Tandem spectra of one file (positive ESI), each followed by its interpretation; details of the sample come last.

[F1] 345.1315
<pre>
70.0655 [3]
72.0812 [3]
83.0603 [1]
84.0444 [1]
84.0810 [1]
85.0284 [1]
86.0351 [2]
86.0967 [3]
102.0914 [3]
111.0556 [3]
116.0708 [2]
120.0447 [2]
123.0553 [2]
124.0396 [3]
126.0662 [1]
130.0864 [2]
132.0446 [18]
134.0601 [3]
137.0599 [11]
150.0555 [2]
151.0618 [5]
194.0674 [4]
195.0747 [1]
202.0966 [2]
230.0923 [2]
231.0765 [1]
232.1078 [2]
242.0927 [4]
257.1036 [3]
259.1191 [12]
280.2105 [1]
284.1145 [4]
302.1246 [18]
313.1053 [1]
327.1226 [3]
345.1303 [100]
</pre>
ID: Best ion formula, uncertain: C15H17N6O4+. Elutes at 7.8 min.
Annotated peaks: m/z 345.1303 precursor | m/z 313.1053 C14H13N6O3+ | m/z 302.1246 C14H16N5O3+ | m/z 284.1145 C14H14N5O2+ | m/z 259.1191 C13H15N4O2+ | m/z 257.1036 C13H13N4O2+ | m/z 242.0927 C13H12N3O2+ | m/z 232.1078 C12H14N3O2+ | m/z 231.0765 C12H11N2O3+ | m/z 230.0923 C12H12N3O2+ | m/z 194.0674 C7H8N5O2+ | m/z 151.0618 C6H7N4O+ | m/z 150.0555 C8H8NO2+ | m/z 137.0599 C8H9O2+ | m/z 134.0601 C8H8NO+ | m/z 132.0446 C8H6NO+ | m/z 130.0864 C6H12NO2+ | m/z 126.0662 C5H8N3O+ | m/z 124.0396 C6H6NO2+ | m/z 123.0553 C6H7N2O+ | m/z 120.0447 C7H6NO+ | m/z 116.0708 C5H10NO2+ | m/z 111.0556 C5H7N2O+ | m/z 102.0914 C5H12NO+ | m/z 86.0967 C5H12N+ | m/z 85.0284 C4H5O2+ | m/z 84.0810 C5H10N+ | m/z 84.0444 C4H6NO+ | m/z 83.0603 C4H7N2+ | m/z 72.0812 C4H10N+ | m/z 70.0655 C4H8N+

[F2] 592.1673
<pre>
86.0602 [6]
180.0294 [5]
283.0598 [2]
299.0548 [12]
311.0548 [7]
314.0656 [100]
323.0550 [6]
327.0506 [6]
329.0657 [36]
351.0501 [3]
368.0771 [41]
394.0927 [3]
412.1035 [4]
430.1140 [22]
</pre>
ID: Best ion formula, uncertain: C27H30NO14+. Elutes at 7.8 min.
Annotated peaks: m/z 430.1140 C21H20NO9+ | m/z 412.1035 C21H18NO8+ | m/z 368.0771 C19H14NO7+ | m/z 329.0657 C17H13O7+ | m/z 327.0506 C17H11O7+ | m/z 323.0550 C18H11O6+ | m/z 314.0656 C16H12NO6+ | m/z 311.0548 C17H11O6+ | m/z 299.0548 C16H11O6+ | m/z 180.0294 C8H6NO4+ | m/z 86.0602 C4H8NO+

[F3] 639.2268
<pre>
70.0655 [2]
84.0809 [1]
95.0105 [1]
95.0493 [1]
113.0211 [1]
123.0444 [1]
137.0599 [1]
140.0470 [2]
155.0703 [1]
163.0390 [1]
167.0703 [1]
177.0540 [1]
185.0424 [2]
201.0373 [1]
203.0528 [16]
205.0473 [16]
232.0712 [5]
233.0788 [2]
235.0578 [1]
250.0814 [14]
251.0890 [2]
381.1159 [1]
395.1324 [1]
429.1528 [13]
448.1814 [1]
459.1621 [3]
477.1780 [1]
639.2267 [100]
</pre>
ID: Neutral losses: C6H12O6 to 459.1621. Small ions: 95.0493 C6H7O+, 84.0809 C5H10N+, 70.0655 C4H8N+. No confident formula. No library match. Elutes at 7.9 min.

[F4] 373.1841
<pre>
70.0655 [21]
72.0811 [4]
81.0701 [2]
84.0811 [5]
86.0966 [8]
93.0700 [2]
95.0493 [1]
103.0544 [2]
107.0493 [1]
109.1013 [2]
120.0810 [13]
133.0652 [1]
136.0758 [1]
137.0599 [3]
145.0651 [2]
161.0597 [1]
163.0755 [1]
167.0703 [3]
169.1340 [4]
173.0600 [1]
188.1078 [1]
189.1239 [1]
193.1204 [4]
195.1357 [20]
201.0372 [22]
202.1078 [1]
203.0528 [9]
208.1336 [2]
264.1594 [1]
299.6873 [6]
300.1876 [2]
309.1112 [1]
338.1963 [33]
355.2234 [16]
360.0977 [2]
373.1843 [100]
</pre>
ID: Neutral losses: C6H12O6 to 193.1204. Small ions: 169.1340 C9H17N2O+, 120.0810 C8H10N+, 109.1013 C8H13+, 93.0700 C7H9+, 86.0966 C5H12N+, 84.0811 C5H10N+, 72.0811 C4H10N+, 70.0655 C4H8N+. Often a marker: 120.0810 (phenylalanine immonium), 86.0966 (leucine or isoleucine immonium), 70.0655 (proline immonium); isomers are possible. No confident formula. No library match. Elutes at 7.9 min.

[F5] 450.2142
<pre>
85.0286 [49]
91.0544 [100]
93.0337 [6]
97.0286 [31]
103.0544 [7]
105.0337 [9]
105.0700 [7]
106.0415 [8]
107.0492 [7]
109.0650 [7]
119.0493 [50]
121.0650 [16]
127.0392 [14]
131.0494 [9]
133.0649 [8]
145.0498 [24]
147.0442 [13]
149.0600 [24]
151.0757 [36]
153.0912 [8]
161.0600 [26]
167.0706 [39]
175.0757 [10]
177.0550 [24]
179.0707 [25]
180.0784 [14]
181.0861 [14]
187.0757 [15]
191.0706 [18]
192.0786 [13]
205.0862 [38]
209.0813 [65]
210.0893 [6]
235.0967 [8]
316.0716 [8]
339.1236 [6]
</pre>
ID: Best ion formula, uncertain: C23H32NO8+. Elutes at 7.9 min.
Annotated peaks: m/z 339.1236 C20H19O5+ | m/z 235.0967 C13H15O4+ | m/z 209.0813 C11H13O4+ | m/z 205.0862 C12H13O3+ | m/z 192.0786 C11H12O3+• | m/z 191.0706 C11H11O3+ | m/z 187.0757 C12H11O2+ | m/z 181.0861 C10H13O3+ | m/z 180.0784 C10H12O3+• | m/z 179.0707 C10H11O3+ | m/z 177.0550 C10H9O3+ | m/z 175.0757 C11H11O2+ | m/z 167.0706 C9H11O3+ | m/z 161.0600 C10H9O2+ | m/z 153.0912 C9H13O2+ | m/z 151.0757 C9H11O2+ | m/z 149.0600 C9H9O2+ | m/z 147.0442 C9H7O2+ | m/z 145.0498 C6H9O4+ | m/z 133.0649 C9H9O+ | m/z 131.0494 C9H7O+ | m/z 127.0392 C6H7O3+ | m/z 121.0650 C8H9O+ | m/z 119.0493 C8H7O+ | m/z 109.0650 C7H9O+ | m/z 107.0492 C7H7O+ | m/z 105.0700 C8H9+ | m/z 105.0337 C7H5O+ | m/z 103.0544 C8H7+ | m/z 97.0286 C5H5O2+ | m/z 93.0337 C6H5O+ | m/z 91.0544 C7H7+ | m/z 85.0286 C4H5O2+

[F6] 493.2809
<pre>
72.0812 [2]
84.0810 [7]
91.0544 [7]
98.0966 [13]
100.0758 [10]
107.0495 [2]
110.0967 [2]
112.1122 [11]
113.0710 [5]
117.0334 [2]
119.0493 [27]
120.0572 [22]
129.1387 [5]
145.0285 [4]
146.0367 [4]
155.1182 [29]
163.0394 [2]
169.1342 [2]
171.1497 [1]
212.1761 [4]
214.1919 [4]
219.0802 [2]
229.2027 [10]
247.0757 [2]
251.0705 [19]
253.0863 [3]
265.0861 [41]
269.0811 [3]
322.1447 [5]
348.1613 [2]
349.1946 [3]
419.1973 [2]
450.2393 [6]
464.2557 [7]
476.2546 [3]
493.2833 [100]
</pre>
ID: Ion C28H37N4O4+, likely [M+H]+ of C28H36N4O4; structure open. Elutes at 7.9 min.
Annotated peaks: m/z 493.2833 precursor | m/z 476.2546 C28H34N3O4+ | m/z 464.2557 C27H34N3O4+ | m/z 450.2393 C26H32N3O4+ | m/z 419.1973 C25H27N2O4+ | m/z 348.1613 C22H22NO3+ | m/z 322.1447 C20H20NO3+ | m/z 269.0811 C16H13O4+ | m/z 265.0861 C17H13O3+ | m/z 253.0863 C16H13O3+ | m/z 251.0705 C16H11O3+ | m/z 247.0757 C17H11O2+ | m/z 229.2027 C11H25N4O+ | m/z 219.0802 C16H11O+ | m/z 214.1919 C11H24N3O+ | m/z 212.1761 C11H22N3O+ | m/z 169.1342 C9H17N2O+ | m/z 163.0394 C9H7O3+ | m/z 155.1182 C8H15N2O+ | m/z 146.0367 C9H6O2+• | m/z 145.0285 C9H5O2+ | m/z 129.1387 C7H17N2+ | m/z 120.0572 C8H8O+• | m/z 119.0493 C8H7O+ | m/z 117.0334 C8H5O+ | m/z 113.0710 C5H9N2O+ | m/z 112.1122 C7H14N+ | m/z 110.0967 C7H12N+ | m/z 100.0758 C5H10NO+ | m/z 98.0966 C6H12N+ | m/z 91.0544 C7H7+ | m/z 84.0810 C5H10N+
Possible structures for C28H36N4O4 [M+H]+ (probability): O=C1C2c3cc(ccc3OC2c2ccc(O)cc2)C2CC(O)=NCCCN1CCCCNCCCN2: 0.24 | O=C1CC2NCCCNCCCCN(CCCN1)C(=O)C=Cc1ccc(O)c(c1)Oc1ccc2cc1: 0.20 | O=C1CC2NCCCNCCCCN(CCCN1)C(=O)C1c3c(cccc32)OC1c1ccc(O)cc1: 0.06 | O=C1CC2NCCCCNCCCN(CCCN1)C(=O)C1c3cc2ccc3OC1c1ccc(O)cc1: 0.03 | something else: 0.47

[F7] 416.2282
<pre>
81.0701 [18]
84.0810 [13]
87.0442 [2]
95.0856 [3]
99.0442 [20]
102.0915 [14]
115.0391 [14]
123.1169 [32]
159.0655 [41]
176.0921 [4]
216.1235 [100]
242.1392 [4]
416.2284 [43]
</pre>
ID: Ion C20H34NO8+, likely [M+H]+ of C20H33NO8; structure open. Elutes at 7.9 min.
Annotated peaks: m/z 416.2284 precursor | m/z 242.1392 C12H20NO4+ | m/z 216.1235 C10H18NO4+ | m/z 176.0921 C7H14NO4+ | m/z 159.0655 C7H11O4+ | m/z 123.1169 C9H15+ | m/z 115.0391 C5H7O3+ | m/z 102.0915 C5H12NO+ | m/z 99.0442 C5H7O2+ | m/z 84.0810 C5H10N+ | m/z 81.0701 C6H9+
Possible structures for C20H33NO8 [M+H]+ (probability): COC(=O)CCC(=O)OCCN1C(C)(C)CC(OC(=O)CCC(=O)O)CC1(C)C (in silico): 0.13 | something else: 0.87

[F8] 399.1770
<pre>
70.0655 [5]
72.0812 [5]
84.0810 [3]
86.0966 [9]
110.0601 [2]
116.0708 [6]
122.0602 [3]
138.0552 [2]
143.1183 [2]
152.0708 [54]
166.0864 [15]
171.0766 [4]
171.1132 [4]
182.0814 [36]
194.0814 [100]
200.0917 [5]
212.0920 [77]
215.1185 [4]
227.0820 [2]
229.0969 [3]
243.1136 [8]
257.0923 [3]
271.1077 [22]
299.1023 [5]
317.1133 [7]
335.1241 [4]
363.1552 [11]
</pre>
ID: Best ion formula, uncertain: C18H27N2O8+. Elutes at 7.9 min.
Annotated peaks: m/z 363.1552 C18H23N2O6+ | m/z 335.1241 C16H19N2O6+ | m/z 317.1133 C16H17N2O5+ | m/z 299.1023 C16H15N2O4+ | m/z 271.1077 C15H15N2O3+ | m/z 212.0920 C10H14NO4+ | m/z 200.0917 C9H14NO4+ | m/z 194.0814 C10H12NO3+ | m/z 182.0814 C9H12NO3+ | m/z 171.1132 C8H15N2O2+ | m/z 171.0766 C7H11N2O3+ | m/z 166.0864 C9H12NO2+ | m/z 152.0708 C8H10NO2+ | m/z 116.0708 C5H10NO2+ | m/z 86.0966 C5H12N+ | m/z 72.0812 C4H10N+ | m/z 70.0655 C4H8N+

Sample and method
Study organism: Solanum lycopersicum
Mass spectrometer: Q Exactive
This injection: method: Scherzo column, positive ESI, Q Exactive; material: soil; extract: methanol-water (1:1)
Data set: Tomato Endophyte Positive Mode
MassIVE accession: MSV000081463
